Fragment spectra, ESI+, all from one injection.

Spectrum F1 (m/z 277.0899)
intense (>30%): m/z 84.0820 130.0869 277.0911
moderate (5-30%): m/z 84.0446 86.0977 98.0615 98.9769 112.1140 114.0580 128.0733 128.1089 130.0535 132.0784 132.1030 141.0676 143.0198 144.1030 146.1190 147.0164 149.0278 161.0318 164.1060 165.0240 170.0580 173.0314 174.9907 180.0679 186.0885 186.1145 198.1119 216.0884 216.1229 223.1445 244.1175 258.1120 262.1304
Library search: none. No formula scored well. Fragments with one fitting formula: 86.0977 C5H12N+, 84.0820 C5H10N+, 84.0446 C4H6NO+. RT 0.3 min.

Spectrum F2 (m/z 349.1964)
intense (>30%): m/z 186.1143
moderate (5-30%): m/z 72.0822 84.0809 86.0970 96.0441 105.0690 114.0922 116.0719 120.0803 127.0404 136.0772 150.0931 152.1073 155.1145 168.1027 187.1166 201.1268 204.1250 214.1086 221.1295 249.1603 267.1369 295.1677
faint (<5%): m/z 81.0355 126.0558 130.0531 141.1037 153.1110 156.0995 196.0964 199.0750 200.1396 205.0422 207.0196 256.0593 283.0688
Ion C15H29N2O7+, likely [M+H]+ of C15H28N2O7; structure open. (p = 0.82). RT 0.6 min.
Fragment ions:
- m/z 295.1677 C15H23N2O4+ loss of 3 H2O
- m/z 267.1369 C13H19N2O4+ loss of C2H10O3
- m/z 249.1603 C14H21N2O2+
- m/z 221.1295 C12H17N2O2+
- m/z 214.1086 C10H16NO4+
- m/z 204.1250 C9H18NO4+
- m/z 186.1143 C9H16NO3+
- m/z 168.1027 C9H14NO2+
- m/z 152.1073 C9H14NO+
- m/z 150.0931 C9H12NO+
- m/z 141.1037 C7H13N2O+
- m/z 136.0772 C8H10NO+
- m/z 127.0404 C6H7O3+
- m/z 126.0558 C6H8NO2+
- m/z 116.0719 C5H10NO2+
- m/z 114.0922 C6H12NO+
- m/z 96.0441 C5H6NO+
- m/z 86.0970 C5H12N+
- m/z 84.0809 C5H10N+
- m/z 72.0822 C4H10N+

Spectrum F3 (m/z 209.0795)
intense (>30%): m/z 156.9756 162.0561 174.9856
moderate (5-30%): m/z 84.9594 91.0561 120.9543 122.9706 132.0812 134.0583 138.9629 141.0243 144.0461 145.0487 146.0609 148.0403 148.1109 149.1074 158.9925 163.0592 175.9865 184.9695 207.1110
Reads as inorganic or metal-containing ion. This scan alone may not settle the call. (p = 0.76). RT 0.7 min.

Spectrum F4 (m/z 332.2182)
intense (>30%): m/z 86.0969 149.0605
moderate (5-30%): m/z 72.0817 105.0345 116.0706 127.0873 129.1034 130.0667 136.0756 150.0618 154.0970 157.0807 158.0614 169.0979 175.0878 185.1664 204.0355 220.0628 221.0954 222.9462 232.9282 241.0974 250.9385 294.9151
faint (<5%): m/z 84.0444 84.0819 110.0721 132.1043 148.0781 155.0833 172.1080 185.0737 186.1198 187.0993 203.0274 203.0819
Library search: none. No formula scored well. Fragments with one fitting formula: 130.0667 C9H8N+, 116.0706 C5H10NO2+, 86.0969 C5H12N+, 72.0817 C4H10N+. RT 0.9 min.

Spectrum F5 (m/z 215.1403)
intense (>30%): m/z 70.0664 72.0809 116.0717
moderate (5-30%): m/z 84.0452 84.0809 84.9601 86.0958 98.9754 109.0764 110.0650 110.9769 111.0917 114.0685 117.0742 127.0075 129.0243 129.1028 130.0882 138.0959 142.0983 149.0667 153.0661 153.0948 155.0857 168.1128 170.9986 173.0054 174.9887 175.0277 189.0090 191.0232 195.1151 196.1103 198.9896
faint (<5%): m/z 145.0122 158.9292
Ion C10H19N2O3+, likely [M+H]+ of C10H18N2O3; structure open. Class: Carboxylic acids and derivatives. (p = 0.87). RT 0.4 min.
Possible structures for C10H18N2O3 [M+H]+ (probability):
- Valylproline, CC(C)C(N)C(=O)N1CCCC1C(=O)O: 0.15
- other: 0.85
Fragment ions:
- m/z 153.0661 C7H9N2O2+ loss of C3H10O
- m/z 130.0882 C6H12NO2+ loss of C4H7NO
- m/z 129.1028 C6H13N2O+ loss of C4H6O2
- m/z 116.0717 C5H10NO2+ loss of C5H9NO
- m/z 111.0917 C6H11N2+
- m/z 109.0764 C6H9N2+
- m/z 86.0958 C5H12N+
- m/z 84.0809 C5H10N+
- m/z 84.0452 C4H6NO+
- m/z 72.0809 C4H10N+
- m/z 70.0664 C4H8N+

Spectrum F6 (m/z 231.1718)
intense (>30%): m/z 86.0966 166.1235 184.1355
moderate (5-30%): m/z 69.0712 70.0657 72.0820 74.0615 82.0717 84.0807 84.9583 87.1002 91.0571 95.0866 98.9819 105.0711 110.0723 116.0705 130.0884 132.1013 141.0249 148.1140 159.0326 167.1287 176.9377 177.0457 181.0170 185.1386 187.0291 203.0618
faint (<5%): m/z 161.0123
Ion C11H23N2O3+, likely [M+H]+ of C11H22N2O3; structure open. Class: Carboxylic acids and derivatives. This scan alone may not settle the call. (p = 0.83). RT 0.7 min.
Possible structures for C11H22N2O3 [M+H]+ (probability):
- H-Ile-Val-OH, CCC(C)C(N)C(=O)NC(C(=O)O)C(C)C: 0.09
- Leucylvaline, CC(C)CC(N)C(=O)NC(C(=O)O)C(C)C: 0.07
- other: 0.84
Fragment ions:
- m/z 184.1355 C10H18NO2+ loss of CH5NO
- m/z 166.1235 C10H16NO+ loss of CH7NO2
- m/z 148.1140 C10H14N+ loss of CH9NO3
- m/z 130.0884 C6H12NO2+
- m/z 116.0705 C5H10NO2+
- m/z 105.0711 C8H9+
- m/z 95.0866 C7H11+
- m/z 86.0966 C5H12N+
- m/z 84.0807 C5H10N+
- m/z 74.0615 C3H8NO+
- m/z 72.0820 C4H10N+
- m/z 70.0657 C4H8N+
- m/z 69.0712 C5H9+

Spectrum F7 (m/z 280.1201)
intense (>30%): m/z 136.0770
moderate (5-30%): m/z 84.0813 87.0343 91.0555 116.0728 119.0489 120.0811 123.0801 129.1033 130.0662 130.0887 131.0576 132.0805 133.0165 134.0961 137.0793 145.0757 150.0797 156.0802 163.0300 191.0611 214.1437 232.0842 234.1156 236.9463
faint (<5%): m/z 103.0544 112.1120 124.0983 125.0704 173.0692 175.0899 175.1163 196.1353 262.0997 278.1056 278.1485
Ion C14H18NO5+, likely [M+H]+ of C14H17NO5; structure open. (p = 0.80). RT 0.5 min.
Fragment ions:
- m/z 234.1156 C13H16NO3+ loss of CH2O2
- m/z 196.1353 C11H18NO2+ loss of C3O3
- m/z 136.0770 C8H10NO+
- m/z 132.0805 C9H10N+
- m/z 130.0662 C9H8N+
- m/z 123.0801 C8H11O+
- m/z 120.0811 C8H10N+
- m/z 119.0489 C8H7O+
- m/z 112.1120 C7H14N+
- m/z 103.0544 C8H7+
- m/z 91.0555 C7H7+
- m/z 84.0813 C5H10N+

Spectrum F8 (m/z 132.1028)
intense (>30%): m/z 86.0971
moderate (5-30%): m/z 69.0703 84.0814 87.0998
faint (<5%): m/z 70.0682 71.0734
[M+H]+ of C6H13NO2; a weak lead is Leucine, CC(C)CC(N)C(=O)O or something close to it. Class: Carboxylic acids and derivatives. (p = 0.62). RT 0.4 min.
Possible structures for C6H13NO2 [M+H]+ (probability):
- Leucine, CC(C)CC(N)C(=O)O: 0.62
- Isoleucine, CCC(C)C(N)C(=O)O: 0.05
- other: 0.33
Fragment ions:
- m/z 86.0971 C5H12N+ loss of CH2O2
- m/z 84.0814 C5H10N+ loss of CH4O2
- m/z 69.0703 C5H9+ loss of CH5NO2

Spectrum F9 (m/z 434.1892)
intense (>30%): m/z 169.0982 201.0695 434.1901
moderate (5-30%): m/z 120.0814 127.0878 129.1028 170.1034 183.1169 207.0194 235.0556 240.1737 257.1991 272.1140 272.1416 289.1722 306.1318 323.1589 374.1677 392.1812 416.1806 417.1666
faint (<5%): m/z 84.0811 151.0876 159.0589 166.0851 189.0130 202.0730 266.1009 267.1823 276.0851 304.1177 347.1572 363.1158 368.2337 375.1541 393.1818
Ion C17H32N5O4S2+, likely [M+H]+ of C17H31N5O4S2; structure open. This scan alone may not settle the call. (p = 0.81). RT 0.5 min.
Fragment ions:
- m/z 434.1901 precursor
- m/z 417.1666 C17H29N4O4S2+ loss of NH3
- m/z 416.1806 C17H30N5O3S2+ loss of H2O
- m/z 392.1812 C15H30N5O3S2+ loss of C2H2O
- m/z 375.1541 C15H27N4O3S2+ loss of C2H5NO
- m/z 374.1677 C15H28N5O2S2+ loss of C2H4O2
- m/z 368.2337 C17H30N5O4+ loss of H2S2
- m/z 363.1158 C13H23N4O4S2+ loss of C4H9N
- m/z 323.1589 C12H27N4O2S2+
- m/z 306.1318 C12H24N3O2S2+
- m/z 304.1177 C12H22N3O2S2+
- m/z 289.1722 C12H25N4O2S+
- m/z 276.0851 C10H18N3O2S2+
- m/z 267.1823 C13H23N4O2+
- m/z 266.1009 C9H20N3O2S2+
- m/z 257.1991 C12H25N4O2+
- m/z 235.0556 C11H11N2O2S+
- m/z 183.1169 C14H15+
- m/z 169.0982 C8H13N2O2+
- m/z 166.0851 C7H10N4O+•
- m/z 159.0589 C6H11N2OS+
- m/z 151.0876 C8H11N2O+
- m/z 129.1028 C6H13N2O+
- m/z 127.0878 C6H11N2O+
- m/z 120.0814 C8H10N+
- m/z 84.0811 C5H10N+

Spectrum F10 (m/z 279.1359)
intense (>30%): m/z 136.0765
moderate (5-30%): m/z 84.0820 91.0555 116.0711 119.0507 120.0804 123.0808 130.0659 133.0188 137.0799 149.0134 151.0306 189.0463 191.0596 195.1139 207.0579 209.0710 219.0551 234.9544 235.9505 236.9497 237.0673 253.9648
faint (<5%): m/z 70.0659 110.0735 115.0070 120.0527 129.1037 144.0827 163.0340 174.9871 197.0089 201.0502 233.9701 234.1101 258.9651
Best ion formula, uncertain: C14H19N2O4+. Class: Carboxylic acids and derivatives. (p = 0.67). RT 0.6 min.
Fragment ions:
- m/z 219.0551 C11H9NO4+•
- m/z 209.0710 C13H9N2O+ loss of CH10O3
- m/z 195.1139 C10H15N2O2+ loss of C4H4O2
- m/z 136.0765 C8H10NO+
- m/z 130.0659 C9H8N+
- m/z 123.0808 C8H11O+
- m/z 120.0804 C8H10N+
- m/z 119.0507 C8H7O+
- m/z 116.0711 C5H10NO2+
- m/z 91.0555 C7H7+
- m/z 84.0820 C5H10N+
- m/z 70.0659 C4H8N+

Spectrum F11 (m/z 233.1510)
intense (>30%): m/z 74.0617 84.0818 86.0964
moderate (5-30%): m/z 69.0691 79.0566 84.0444 84.9582 98.9843 102.0556 112.1011 119.0358 120.0451 120.0820 124.9929 130.0667 130.0899 131.0034 132.1044 142.0667 142.1246 143.0014 145.0685 151.0336 161.0143 161.0720 162.0641 167.1295 169.1357 172.0343 179.0237 187.1446 189.0090 190.0609 198.9301 207.0187 216.9402
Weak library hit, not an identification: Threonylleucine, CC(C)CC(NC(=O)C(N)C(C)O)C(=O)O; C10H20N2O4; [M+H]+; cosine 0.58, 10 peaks. Tentative formulas, best first: C10H21N2O4+ (49% of fragment height). Mass differences fit CH2O2 + H2O to 169.1357. Fragments with one fitting formula: 169.1357 C9H17N2O+, 142.1246 C8H16NO+, 102.0556 C4H8NO2+, 86.0964 C5H12N+, 84.0818 C5H10N+, 74.0617 C3H8NO+. RT 0.6 min.

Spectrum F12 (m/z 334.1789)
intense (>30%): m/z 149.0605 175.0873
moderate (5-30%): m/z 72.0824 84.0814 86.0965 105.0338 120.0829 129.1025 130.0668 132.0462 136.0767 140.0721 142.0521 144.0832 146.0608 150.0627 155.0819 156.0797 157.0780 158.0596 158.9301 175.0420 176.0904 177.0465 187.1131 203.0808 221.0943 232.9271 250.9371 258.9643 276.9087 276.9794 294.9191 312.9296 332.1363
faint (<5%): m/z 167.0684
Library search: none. No formula scored well. Fragments with one fitting formula: 130.0668 C9H8N+, 120.0829 C8H10N+, 86.0965 C5H12N+, 84.0814 C5H10N+, 72.0824 C4H10N+. RT 0.9 min.

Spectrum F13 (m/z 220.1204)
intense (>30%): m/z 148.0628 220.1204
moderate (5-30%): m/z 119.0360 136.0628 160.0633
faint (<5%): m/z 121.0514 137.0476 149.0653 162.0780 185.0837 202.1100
[M+H]+ of C10H13N5O; best candidate, uncertain: Zeatin, CC(=CCNc1nc[nH]c2ncnc1-2)CO. Class: Imidazopyrimidines. (p = 0.58). RT 0.4 min.
Possible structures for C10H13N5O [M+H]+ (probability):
- Zeatin, CC(=CCNc1nc[nH]c2ncnc1-2)CO: 0.58
- 3-ethyl-1-(7H-purin-6-yl)azetidin-3-ol, CCC1(O)CN(c2ncnc3nc[nH]c23)C1: 0.09
- other: 0.33
Fragment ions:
- m/z 220.1204 precursor
- m/z 162.0780 C7H8N5+ loss of C3H6O
- m/z 160.0633 C7H6N5+ loss of C3H8O
- m/z 148.0628 C6H6N5+ loss of C4H8O
- m/z 136.0628 C5H6N5+ loss of C5H8O
- m/z 119.0360 C5H3N4+

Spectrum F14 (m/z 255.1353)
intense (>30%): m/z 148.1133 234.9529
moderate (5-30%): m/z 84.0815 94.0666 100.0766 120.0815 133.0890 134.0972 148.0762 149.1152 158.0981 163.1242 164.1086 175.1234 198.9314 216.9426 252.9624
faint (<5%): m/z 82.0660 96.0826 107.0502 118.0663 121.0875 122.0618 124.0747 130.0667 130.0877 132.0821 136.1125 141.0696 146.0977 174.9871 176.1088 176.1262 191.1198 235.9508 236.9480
Best ion formula, uncertain: C12H19N2O4+. This scan alone may not settle the call. (p = 0.75). RT 0.6 min.
Fragment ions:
- m/z 191.1198 C11H15N2O+ loss of CH2O2 + H2O
- m/z 176.1088 C11H14NO+ loss of CH5NO3
- m/z 175.1234 C11H15N2+ loss of CH4O4
- m/z 164.1086 C10H14NO+ loss of C2H5NO3
- m/z 163.1242 C10H15N2+ loss of C2H4O4
- m/z 158.0981 C11H12N+ loss of CH7NO4
- m/z 148.1133 C10H14N+
- m/z 148.0762 C9H10NO+
- m/z 146.0977 C10H12N+
- m/z 134.0972 C9H12N+
- m/z 120.0815 C8H10N+
- m/z 100.0766 C5H10NO+
- m/z 94.0666 C6H8N+
- m/z 84.0815 C5H10N+
- m/z 82.0660 C5H8N+

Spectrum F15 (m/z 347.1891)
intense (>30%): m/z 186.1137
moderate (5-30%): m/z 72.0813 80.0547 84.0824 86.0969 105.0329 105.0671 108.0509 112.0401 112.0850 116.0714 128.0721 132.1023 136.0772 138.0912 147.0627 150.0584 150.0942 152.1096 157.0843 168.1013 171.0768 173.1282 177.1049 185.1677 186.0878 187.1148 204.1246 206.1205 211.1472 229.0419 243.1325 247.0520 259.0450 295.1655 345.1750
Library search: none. No formula scored well. Fragments with one fitting formula: 116.0714 C5H10NO2+, 112.0401 C5H6NO2+, 86.0969 C5H12N+, 84.0824 C5H10N+, 72.0813 C4H10N+. RT 0.7 min.

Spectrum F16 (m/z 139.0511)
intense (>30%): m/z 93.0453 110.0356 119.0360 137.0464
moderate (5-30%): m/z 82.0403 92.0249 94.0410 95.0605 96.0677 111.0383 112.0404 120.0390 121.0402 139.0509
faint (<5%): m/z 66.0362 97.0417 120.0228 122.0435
Likely Urocanic acid, O=C(O)C=Cc1cnc[nH]1 (C6H6N2O2, [M+H]+). RT 0.3 min.

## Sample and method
Source: Homo sapiens
Instrument: impact
Study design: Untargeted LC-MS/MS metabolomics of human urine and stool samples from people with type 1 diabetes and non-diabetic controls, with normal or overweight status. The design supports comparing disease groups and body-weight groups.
Material: Stool
Method: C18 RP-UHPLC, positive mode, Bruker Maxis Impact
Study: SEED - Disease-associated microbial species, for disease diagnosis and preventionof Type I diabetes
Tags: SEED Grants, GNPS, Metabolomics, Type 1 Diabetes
